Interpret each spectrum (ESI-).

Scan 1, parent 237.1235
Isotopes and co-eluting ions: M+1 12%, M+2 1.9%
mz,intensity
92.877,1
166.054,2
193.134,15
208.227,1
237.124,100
Neutral losses: CO2 to 193.134. Best ion formula, uncertain: C12H17N2O3-. A better scan would help confirm this. Eluted at 5.5 min. Energy setting: 35.

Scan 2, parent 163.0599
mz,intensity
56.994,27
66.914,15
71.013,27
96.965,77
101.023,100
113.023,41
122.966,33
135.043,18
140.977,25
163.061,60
The ion is C6H11O5-. A better scan would help confirm this. The spectrum may be mixed. Eluted at 5.6 min. Energy setting: 35.

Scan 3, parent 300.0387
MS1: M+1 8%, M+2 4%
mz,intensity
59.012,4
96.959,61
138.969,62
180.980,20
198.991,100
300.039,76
Neutral losses: C8H13NO5 to 96.959. The ion is C8H14NO9S-. Eluted at 5.6 min. Energy setting: 35.

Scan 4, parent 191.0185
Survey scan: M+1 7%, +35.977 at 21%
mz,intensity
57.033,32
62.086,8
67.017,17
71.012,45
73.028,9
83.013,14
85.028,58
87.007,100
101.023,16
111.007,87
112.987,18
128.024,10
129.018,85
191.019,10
The ion is C6H7O7-. A better scan would help confirm this. Eluted at 5.6 min. Energy setting: 35.

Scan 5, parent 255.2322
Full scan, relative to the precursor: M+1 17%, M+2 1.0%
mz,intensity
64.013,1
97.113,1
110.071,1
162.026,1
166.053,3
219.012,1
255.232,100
Best ion formula, uncertain: C16H31O2-. Eluted at 5.7 min. Energy setting: 35.

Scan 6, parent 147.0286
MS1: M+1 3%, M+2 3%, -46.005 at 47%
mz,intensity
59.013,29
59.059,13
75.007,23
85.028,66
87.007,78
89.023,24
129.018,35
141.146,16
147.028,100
Neutral losses: H2O to 129.018, C2H4O2 to 87.007. Eluted at 5.7 min. Energy setting: 35.

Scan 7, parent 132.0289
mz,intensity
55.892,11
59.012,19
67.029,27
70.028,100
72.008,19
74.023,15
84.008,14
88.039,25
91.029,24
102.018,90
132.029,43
Neutral losses: CH2O to 102.018. The spectrum may be mixed. Eluted at 5.8 min. Energy setting: 35.

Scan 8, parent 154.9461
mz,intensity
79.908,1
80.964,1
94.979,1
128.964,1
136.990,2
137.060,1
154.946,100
Likely inorganic or metal-containing ion. Eluted at 5.8 min. Energy setting: 35.

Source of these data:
Source: Mus musculus
Acquired on: Thermo Q Exactive Orbitrap
Sample metadata: material: placenta; genotype: wild type; method: HILIC, polarity switching, 13C-glucose tracing; chromatography: HILIC; SeQuant ZIC-HILIC (150 x 2.1mm,5um)
Data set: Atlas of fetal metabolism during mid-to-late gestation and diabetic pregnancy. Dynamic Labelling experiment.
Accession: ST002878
